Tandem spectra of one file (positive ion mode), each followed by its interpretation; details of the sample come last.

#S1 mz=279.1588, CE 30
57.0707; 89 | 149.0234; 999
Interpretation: C16H23O4+; most likely C16H22O4 as [M+H]+. No structure assigned. Likely class: Benzene and substituted derivatives. Elutes at 1798 s.
Chance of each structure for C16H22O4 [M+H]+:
Dibutyl phthalate, CCCCOC(=O)c1ccccc1C(=O)OCCCC: 0.30
Diisobutyl phthalate, CC(C)COC(=O)c1ccccc1C(=O)OCC(C)C: 0.07
something else: 0.63
Assigned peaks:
57.0707 = C4H9+
149.0234 = C8H5O3+

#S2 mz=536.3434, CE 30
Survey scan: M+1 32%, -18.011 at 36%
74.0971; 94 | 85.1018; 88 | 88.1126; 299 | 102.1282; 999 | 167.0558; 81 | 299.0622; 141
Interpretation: Candidate ion formulas, none certain: C26H50NO10+ 0.84. Assuming C26H50NO10+: peaks explained: 167.0558 C5H11O6+, 85.1018 C6H13+. Elutes at 1797 s.

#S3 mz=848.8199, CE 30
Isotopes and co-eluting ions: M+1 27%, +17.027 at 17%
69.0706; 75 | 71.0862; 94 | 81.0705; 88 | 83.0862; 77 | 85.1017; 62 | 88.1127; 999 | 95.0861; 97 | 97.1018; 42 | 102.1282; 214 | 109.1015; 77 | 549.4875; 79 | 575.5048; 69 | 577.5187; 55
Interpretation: Small ions: 109.1015 C8H13+, 102.1282 C6H16N+, 95.0861 C7H11+, 88.1127 C5H14N+, 85.1017 C6H13+, 83.0862 C6H11+, 81.0705 C6H9+, 71.0862 C5H11+, 69.0706 C5H9+. Elutes at 1794 s.

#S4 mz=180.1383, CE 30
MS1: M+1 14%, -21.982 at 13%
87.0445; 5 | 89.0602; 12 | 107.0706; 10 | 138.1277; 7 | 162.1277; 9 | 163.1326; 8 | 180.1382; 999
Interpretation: Ion formula probably C11H18NO+. Elutes at 1801 s.

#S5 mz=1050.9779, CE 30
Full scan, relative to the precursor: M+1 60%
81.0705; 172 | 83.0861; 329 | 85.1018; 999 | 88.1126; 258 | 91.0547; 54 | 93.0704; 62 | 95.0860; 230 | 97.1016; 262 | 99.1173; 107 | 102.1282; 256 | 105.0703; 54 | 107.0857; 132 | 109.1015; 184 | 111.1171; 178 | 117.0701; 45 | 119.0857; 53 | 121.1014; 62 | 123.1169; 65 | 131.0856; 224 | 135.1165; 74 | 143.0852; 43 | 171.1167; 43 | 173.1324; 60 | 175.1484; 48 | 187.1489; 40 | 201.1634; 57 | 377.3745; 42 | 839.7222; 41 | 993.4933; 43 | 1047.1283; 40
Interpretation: Small ions: 173.1324 C13H17+, 135.1165 C10H15+, 131.0856 C10H11+, 123.1169 C9H15+, 121.1014 C9H13+, 119.0857 C9H11+, 111.1171 C8H15+, 109.1015 C8H13+, 107.0857 C8H11+, 105.0703 C8H9+, 102.1282 C6H16N+, 99.1173 C7H15+, 97.1016 C7H13+, 95.0860 C7H11+, 93.0704 C7H9+, 91.0547 C7H7+, 88.1126 C5H14N+, 85.1018 C6H13+, 83.0861 C6H11+, 81.0705 C6H9+. Elutes at 1795 s.

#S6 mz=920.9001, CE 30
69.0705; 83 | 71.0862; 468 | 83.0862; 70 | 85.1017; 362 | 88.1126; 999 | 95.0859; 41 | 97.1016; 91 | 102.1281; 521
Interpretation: Small ions: 102.1281 C6H16N+, 97.1016 C7H13+, 88.1126 C5H14N+, 85.1017 C6H13+, 83.0862 C6H11+, 71.0862 C5H11+, 69.0705 C5H9+. Elutes at 1801 s.

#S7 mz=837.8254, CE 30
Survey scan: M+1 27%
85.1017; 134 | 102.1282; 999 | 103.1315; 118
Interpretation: Small ions: 102.1282 C6H16N+, 85.1017 C6H13+. Elutes at 1798 s.

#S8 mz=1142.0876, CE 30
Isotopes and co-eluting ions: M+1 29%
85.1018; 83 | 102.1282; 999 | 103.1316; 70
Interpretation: Small ions: 102.1282 C6H16N+, 85.1018 C6H13+. Elutes at 1797 s.

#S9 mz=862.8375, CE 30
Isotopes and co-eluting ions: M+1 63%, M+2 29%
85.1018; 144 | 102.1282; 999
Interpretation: Small ions: 102.1282 C6H16N+, 85.1018 C6H13+. Elutes at 1794 s.

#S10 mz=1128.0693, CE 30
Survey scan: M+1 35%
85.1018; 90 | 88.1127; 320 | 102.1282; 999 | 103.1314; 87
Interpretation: Small ions: 102.1282 C6H16N+, 88.1127 C5H14N+, 85.1018 C6H13+. Elutes at 1799 s.

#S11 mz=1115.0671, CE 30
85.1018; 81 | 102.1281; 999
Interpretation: Small ions: 102.1281 C6H16N+, 85.1018 C6H13+. Elutes at 1801 s.

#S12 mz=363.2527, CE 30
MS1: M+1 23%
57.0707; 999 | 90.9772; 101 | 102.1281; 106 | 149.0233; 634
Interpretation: Tentatively Diheptyl phthalate, CCCCCCCOC(=O)c1ccccc1C(=O)OCCCCCCC or a related isomer (C22H34O4, [M+H]+). Likely class: Benzene and substituted derivatives. Elutes at 1803 s.
Chance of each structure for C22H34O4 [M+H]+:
Diisoheptyl phthalate, CC(C)CCCCOC(=O)c1ccccc1C(=O)OCCCCC(C)C: 0.30
Diheptyl phthalate, CCCCCCCOC(=O)c1ccccc1C(=O)OCCCCCCC: 0.13
bis(4,4-dimethylpentyl) benzene-1,2-dicarboxylate, CC(C)(C)CCCOC(=O)c1ccccc1C(=O)OCCCC(C)(C)C: 0.08
bis(2-ethylpentyl) benzene-1,2-dicarboxylate, CCCC(CC)COC(=O)c1ccccc1C(=O)OCC(CC)CCC: 0.05
bis(4-methylhexyl) benzene-1,2-dicarboxylate, CCC(C)CCCOC(=O)c1ccccc1C(=O)OCCCC(C)CC: 0.05
something else: 0.39
Assigned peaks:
57.0707 = C4H9+
149.0233 = C8H5O3+

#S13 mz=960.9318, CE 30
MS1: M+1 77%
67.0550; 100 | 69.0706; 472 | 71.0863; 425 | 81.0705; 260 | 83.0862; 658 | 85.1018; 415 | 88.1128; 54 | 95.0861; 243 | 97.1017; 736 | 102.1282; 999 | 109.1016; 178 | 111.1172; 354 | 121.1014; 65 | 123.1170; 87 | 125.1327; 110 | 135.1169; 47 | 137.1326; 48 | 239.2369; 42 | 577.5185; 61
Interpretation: Small ions: 125.1327 C9H17+, 123.1170 C9H15+, 121.1014 C9H13+, 111.1172 C8H15+, 109.1016 C8H13+, 102.1282 C6H16N+, 97.1017 C7H13+, 95.0861 C7H11+, 88.1128 C5H14N+, 85.1018 C6H13+, 83.0862 C6H11+, 81.0705 C6H9+, 71.0863 C5H11+, 69.0706 C5H9+, 67.0550 C5H7+. Elutes at 1796 s.

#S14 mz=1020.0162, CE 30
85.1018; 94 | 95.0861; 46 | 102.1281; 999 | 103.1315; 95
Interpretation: Small ions: 102.1281 C6H16N+, 85.1018 C6H13+. Elutes at 1802 s.

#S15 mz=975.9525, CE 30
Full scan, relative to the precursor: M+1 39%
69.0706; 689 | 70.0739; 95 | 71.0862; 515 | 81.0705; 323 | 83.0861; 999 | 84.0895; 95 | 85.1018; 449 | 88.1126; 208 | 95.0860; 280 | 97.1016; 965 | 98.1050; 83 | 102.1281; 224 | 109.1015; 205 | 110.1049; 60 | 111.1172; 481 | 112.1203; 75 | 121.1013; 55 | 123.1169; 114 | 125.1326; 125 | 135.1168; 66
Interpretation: Small ions: 135.1168 C10H15+, 125.1326 C9H17+, 123.1169 C9H15+, 121.1013 C9H13+, 111.1172 C8H15+, 109.1015 C8H13+, 102.1281 C6H16N+, 97.1016 C7H13+, 95.0860 C7H11+, 88.1126 C5H14N+, 85.1018 C6H13+, 83.0861 C6H11+, 81.0705 C6H9+, 71.0862 C5H11+, 69.0706 C5H9+. Elutes at 1801 s.

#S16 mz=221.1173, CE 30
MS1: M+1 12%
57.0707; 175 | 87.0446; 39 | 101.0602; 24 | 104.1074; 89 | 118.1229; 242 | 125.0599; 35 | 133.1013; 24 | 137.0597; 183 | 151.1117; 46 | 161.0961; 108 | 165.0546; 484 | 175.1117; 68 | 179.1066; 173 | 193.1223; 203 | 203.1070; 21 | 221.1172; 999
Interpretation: C13H17O3+; most likely C13H16O3 as [M+H]+. No structure assigned. Elutes at 1796 s.
Assigned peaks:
57.0707 = C4H9+
87.0446 = C4H7O2+
101.0602 = C5H9O2+
125.0599 = C7H9O2+ (loss of C6H8O)
133.1013 = C10H13+ (loss of C3H4O3)
137.0597 = C8H9O2+ (loss of C5H8O)
151.1117 = C10H15O+ (loss of C3H2O2)
161.0961 = C11H13O+ (loss of C2H4O2)
165.0546 = C9H9O3+ (loss of C4H8)
175.1117 = C12H15O+ (loss of CH2O2)
179.1066 = C11H15O2+ (loss of C2H2O)
193.1223 = C12H17O2+ (loss of CO)
203.1070 = C13H15O2+ (loss of H2O)
221.1172 = C13H17O3+ precursor

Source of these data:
Source: Homo sapiens
Acquired on: Thermo Q Exactive Orbitrap
Study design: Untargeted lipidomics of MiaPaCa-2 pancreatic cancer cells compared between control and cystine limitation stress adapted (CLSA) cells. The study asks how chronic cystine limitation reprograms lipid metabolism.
Sample metadata: extract: methanol/MTBE/water lipid extraction (upper MTBE phase); strain: MiaPaCa-2; material: pancreatic cancer cells; chromatography: Reversed phase; Cadenza CD-C18 HPLC column (3.0 μm) 2.0 mm i.d. x 150 mm length (Imtakt, CD025)
Data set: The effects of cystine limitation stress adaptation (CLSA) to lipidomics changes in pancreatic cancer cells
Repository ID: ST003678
